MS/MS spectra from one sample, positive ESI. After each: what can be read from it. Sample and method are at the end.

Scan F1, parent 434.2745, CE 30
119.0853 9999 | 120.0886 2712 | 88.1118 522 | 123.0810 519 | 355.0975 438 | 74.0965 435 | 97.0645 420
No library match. Formula: undetermined. By mass alone: 119.0853 C9H11+, 88.1118 C5H14N+. The spectrum may be mixed. RT 104 s.

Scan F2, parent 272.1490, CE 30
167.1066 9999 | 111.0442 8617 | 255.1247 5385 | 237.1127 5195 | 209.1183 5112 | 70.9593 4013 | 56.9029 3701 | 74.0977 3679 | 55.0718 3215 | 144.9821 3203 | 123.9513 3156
Ion formula probably C13H22NO5+. A better scan would help confirm this. The spectrum may be mixed. RT 102 s.

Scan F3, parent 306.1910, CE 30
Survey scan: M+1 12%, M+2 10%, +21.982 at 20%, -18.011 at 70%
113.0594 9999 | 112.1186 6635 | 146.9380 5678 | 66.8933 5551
Ion formula probably C14H28NO6+. A better scan would help confirm this. Much of the strong signal is not assigned to this ion. RT 101 s.

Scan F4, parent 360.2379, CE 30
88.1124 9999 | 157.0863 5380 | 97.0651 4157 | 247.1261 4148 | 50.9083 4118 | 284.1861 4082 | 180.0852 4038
Ion formula probably C18H34NO6+. A better scan would help confirm this. Estimated probability 0.88. The spectrum may be mixed. RT 99 s.
Peaks: 157.0863 C8H13O3+ | 97.0651 C6H9O+ | 88.1124 C5H14N+

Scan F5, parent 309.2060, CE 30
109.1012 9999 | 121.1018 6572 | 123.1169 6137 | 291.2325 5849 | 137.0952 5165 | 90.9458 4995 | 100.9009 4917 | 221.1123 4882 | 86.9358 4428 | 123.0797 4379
Ion formula probably C18H29O4+. Estimated probability 0.59. The spectrum may be mixed. RT 99 s.
Peaks: 137.0952 C9H13O+ | 123.1169 C9H15+ | 123.0797 C8H11O+ | 121.1018 C9H13+ | 109.1012 C8H13+

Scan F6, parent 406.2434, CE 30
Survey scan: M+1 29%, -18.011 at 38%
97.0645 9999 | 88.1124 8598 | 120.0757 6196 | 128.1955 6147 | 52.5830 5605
Ion formula probably C19H36NO8+. A better scan would help confirm this. Estimated probability 0.83. RT 105 s.
Peaks: 97.0645 C6H9O+ | 88.1124 C5H14N+

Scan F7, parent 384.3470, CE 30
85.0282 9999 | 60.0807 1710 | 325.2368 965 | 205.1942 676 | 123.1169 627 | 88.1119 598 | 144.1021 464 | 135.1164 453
Ion formula probably C23H46NO3+. Estimated probability 0.82. The spectrum may be mixed. RT 104 s.
Peaks: 205.1942 C15H25+ | 144.1021 C7H14NO2+ | 135.1164 C10H15+ | 123.1169 C9H15+ | 88.1119 C5H14N+ | 85.0282 C4H5O2+ | 60.0807 C3H10N+

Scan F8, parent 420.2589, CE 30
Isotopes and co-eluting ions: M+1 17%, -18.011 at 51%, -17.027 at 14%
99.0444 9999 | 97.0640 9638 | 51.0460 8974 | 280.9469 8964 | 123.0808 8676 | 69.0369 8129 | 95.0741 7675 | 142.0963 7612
Ion formula probably C20H38NO8+. A better scan would help confirm this. RT 99 s.

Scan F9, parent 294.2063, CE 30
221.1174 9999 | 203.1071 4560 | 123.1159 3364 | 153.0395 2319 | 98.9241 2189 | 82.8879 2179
Ion formula probably C17H28NO3+. Estimated probability 0.74. The spectrum may be mixed. RT 99 s.
Peaks: 221.1174 C13H17O3+ (C4H11N lost) | 123.1159 C9H15+

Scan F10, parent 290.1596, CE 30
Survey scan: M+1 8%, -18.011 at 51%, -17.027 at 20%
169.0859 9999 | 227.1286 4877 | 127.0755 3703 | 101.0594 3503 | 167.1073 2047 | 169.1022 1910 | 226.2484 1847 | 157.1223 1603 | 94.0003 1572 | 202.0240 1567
C13H24NO6+; most likely C13H20O6 as [M+NH4]+. No structure assigned. A better scan would help confirm this. Estimated probability 0.86. RT 104 s.
Structure candidates for C13H20O6 [M+NH4]+, most likely first: 6,8-dioxotridecanedioic acid, O=C(O)CCCCC(=O)CC(=O)CCCCC(=O)O 0.04 | CCC1CC(=O)OC(C)CC(=O)OC(C)CC(=O)O1 0.03 | CC(C)(CC(=O)CC(=O)CC(C)(C)C(=O)O)C(=O)O (in silico) 0.03 | something else 0.90
Peaks: 169.0859 C9H13O3+ | 167.1073 C10H15O2+ | 157.1223 C9H17O2+ | 127.0755 C7H11O2+ | 101.0594 C5H9O2+

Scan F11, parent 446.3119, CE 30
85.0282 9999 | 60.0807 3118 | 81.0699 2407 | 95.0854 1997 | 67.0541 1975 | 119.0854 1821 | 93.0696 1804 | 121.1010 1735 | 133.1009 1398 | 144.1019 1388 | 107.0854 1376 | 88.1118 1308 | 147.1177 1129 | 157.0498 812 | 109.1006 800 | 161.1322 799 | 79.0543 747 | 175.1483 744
A weak lead: CAR 16:1;O3, C23H43NO7, [M+H]+. Estimated probability 0.83. The spectrum may be mixed. RT 104 s.
Peaks: 175.1483 C13H19+ | 161.1322 C12H17+ | 157.0498 C7H9O4+ | 144.1019 C7H14NO2+ | 133.1009 C10H13+ | 121.1010 C9H13+ | 119.0854 C9H11+ | 109.1006 C8H13+ | 107.0854 C8H11+ | 95.0854 C7H11+ | 93.0696 C7H9+ | 88.1118 C5H14N+ | 85.0282 C4H5O2+ | 81.0699 C6H9+ | 79.0543 C6H7+ | 67.0541 C5H7+ | 60.0807 C3H10N+

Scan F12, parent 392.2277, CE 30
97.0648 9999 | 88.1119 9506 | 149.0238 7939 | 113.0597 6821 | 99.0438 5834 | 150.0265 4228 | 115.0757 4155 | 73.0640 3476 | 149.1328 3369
Ion formula probably C18H34NO8+. Estimated probability 0.69. The spectrum may be mixed. RT 103 s.
Peaks: 149.1328 C11H17+ | 149.0238 C8H5O3+ | 115.0757 C6H11O2+ | 113.0597 C6H9O2+ | 99.0438 C5H7O2+ | 97.0648 C6H9O+ | 73.0640 C4H9O+

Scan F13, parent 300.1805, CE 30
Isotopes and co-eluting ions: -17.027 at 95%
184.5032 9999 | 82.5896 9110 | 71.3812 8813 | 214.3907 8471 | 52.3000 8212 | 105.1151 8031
Ion formula probably C15H26NO5+. A better scan would help confirm this. Much of the strong signal is not assigned to this ion. RT 99 s.

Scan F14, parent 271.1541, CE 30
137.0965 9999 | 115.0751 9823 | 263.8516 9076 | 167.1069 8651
Ion formula probably C14H23O5+. A better scan would help confirm this. Estimated probability 0.89. The spectrum may be mixed. RT 101 s.
Peaks: 167.1069 C10H15O2+ | 137.0965 C9H13O+ | 115.0751 C6H11O2+

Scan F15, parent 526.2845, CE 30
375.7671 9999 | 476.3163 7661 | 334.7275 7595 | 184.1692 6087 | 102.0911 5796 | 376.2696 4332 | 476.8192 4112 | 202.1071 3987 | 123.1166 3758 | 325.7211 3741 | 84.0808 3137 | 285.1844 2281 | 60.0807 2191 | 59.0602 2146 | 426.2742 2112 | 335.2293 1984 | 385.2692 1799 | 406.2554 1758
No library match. Formula: undetermined. By mass alone: 123.1166 C9H15+, 102.0911 C5H12NO+, 84.0808 C5H10N+, 60.0807 C3H10N+, 59.0602 C2H7N2+. Often a marker: 84.0808 (lysine or pipecolate immonium); isomers are possible. The spectrum may be mixed. RT 101 s.

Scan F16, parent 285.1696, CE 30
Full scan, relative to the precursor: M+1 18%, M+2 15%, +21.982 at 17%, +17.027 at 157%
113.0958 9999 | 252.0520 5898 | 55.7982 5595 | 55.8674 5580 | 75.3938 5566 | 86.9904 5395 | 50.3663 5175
The ion is C15H25O5+. A better scan would help confirm this. Much of the strong signal is not assigned to this ion. RT 101 s.

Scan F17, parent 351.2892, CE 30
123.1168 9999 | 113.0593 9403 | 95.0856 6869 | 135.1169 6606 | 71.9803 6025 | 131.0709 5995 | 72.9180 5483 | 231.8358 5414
Ion formula probably C22H39O3+. Estimated probability 0.82. The spectrum may be mixed. RT 101 s.
Structure candidates for C22H38O3 [M+H]+, most likely first: 1,3-Cyclohexanedione, 2-(1-oxohexadecyl)-, CCCCCCCCCCCCCCCC(=O)C1C(=O)CCCC1=O 0.22 | [(2E,4E)-hexa-2,4-dienoyl] hexadecanoate, CC=CC=CC(=O)OC(=O)CCCCCCCCCCCCCCC 0.17 | (3-oxocyclohexen-1-yl) hexadecanoate, CCCCCCCCCCCCCCCC(=O)OC1=CC(=O)CCC1 0.05 | C=C1CCC2C(C)(C)CCCC2(C)C1CCC(C)C(O)COC(C)=O 0.04 | something else 0.52
Peaks: 135.1169 C10H15+ | 131.0709 C6H11O3+ | 123.1168 C9H15+ | 113.0593 C6H9O2+ | 95.0856 C7H11+

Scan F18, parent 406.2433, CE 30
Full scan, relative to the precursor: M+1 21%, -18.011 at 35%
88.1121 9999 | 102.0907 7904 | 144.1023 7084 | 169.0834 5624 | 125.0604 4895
Ion formula probably C19H36NO8+. Estimated probability 0.85. RT 99 s.
Peaks: 144.1023 C7H14NO2+ | 125.0604 C7H9O2+ | 102.0907 C5H12NO+ | 88.1121 C5H14N+

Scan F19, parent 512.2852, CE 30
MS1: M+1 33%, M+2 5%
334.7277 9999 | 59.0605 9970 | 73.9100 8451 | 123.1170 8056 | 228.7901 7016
Ion formula probably C26H42NO9+. A better scan would help confirm this. Much of the strong signal is not assigned to this ion. RT 100 s.

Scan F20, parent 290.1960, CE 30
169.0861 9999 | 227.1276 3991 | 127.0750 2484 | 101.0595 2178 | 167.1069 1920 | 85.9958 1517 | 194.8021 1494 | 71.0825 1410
C14H28NO5+; most likely C14H24O5 as [M+NH4]+. No structure assigned. Much of the strong signal is not assigned to this ion. The spectrum may be mixed. RT 100 s.

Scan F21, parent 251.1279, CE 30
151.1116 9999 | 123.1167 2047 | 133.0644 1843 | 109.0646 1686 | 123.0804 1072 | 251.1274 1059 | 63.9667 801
Ion formula probably C14H19O4+. Estimated probability 0.69. The spectrum may be mixed. RT 99 s.
Peaks: 251.1274 precursor | 151.1116 C10H15O+ | 133.0644 C9H9O+ | 123.1167 C9H15+ | 123.0804 C8H11O+ | 109.0646 C7H9O+

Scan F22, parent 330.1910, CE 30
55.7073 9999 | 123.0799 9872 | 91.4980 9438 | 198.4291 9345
Ion formula probably C16H28NO6+. A better scan would help confirm this. Much of the strong signal is not assigned to this ion. The spectrum may be mixed. RT 103 s.

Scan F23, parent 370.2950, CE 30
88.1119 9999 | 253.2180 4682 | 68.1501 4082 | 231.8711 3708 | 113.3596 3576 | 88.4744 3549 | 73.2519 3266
Ion formula probably C21H40NO4+. Much of the strong signal is not assigned to this ion. The spectrum may be mixed. RT 102 s.

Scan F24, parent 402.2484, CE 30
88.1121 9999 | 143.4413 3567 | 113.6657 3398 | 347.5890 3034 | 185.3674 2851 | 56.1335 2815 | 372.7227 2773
Ion formula probably C20H36NO7+. A better scan would help confirm this. Much of the strong signal is not assigned to this ion. The spectrum may be mixed. RT 100 s.

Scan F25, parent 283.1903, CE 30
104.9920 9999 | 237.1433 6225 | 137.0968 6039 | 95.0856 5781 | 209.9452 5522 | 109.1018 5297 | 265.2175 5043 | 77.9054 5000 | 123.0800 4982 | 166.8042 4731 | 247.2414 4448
Ion formula probably C16H27O4+. The call may need more than this one scan. Much of the strong signal is not assigned to this ion. The spectrum may be mixed. RT 104 s.

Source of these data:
Acquired on: Thermo Orbitrap ID-X Tribrid
Run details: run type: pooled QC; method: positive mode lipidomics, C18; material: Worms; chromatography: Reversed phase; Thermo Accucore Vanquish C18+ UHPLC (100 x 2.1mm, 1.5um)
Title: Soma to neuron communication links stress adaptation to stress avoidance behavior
